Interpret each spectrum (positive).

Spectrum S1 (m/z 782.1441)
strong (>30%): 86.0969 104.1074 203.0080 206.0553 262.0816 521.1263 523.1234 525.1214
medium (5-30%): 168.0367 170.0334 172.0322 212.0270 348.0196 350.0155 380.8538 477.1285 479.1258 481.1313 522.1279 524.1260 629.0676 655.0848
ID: By mass alone: 104.1074 C5H14NO+, 86.0969 C5H12N+. Eluted at 18.5 min.

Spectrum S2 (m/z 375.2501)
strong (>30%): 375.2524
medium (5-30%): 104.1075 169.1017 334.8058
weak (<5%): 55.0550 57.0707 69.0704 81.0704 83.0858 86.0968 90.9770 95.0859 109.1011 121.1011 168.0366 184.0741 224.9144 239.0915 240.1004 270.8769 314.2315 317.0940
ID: By mass alone: 169.1017 C13H13+, 121.1011 C9H13+, 109.1011 C8H13+, 104.1075 C5H14NO+, 95.0859 C7H11+, 86.0968 C5H12N+, 83.0858 C6H11+, 81.0704 C6H9+, 69.0704 C5H9+, 55.0550 C4H7+. Eluted at 18.5 min.

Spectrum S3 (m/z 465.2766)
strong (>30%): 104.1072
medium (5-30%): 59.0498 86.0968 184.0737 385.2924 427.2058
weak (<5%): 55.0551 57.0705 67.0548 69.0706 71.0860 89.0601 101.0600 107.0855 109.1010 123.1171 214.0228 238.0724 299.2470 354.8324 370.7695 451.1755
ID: The ion is C28H42KO3+. Another ion of the same compound would help confirm this. Eluted at 18.5 min.

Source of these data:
Source: Bathymodiolus azoricus
Acquired on: Q Exactive
Preparation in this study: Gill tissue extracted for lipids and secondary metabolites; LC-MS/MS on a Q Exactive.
Material: gill tissue
Project: Bathymodiolus comp
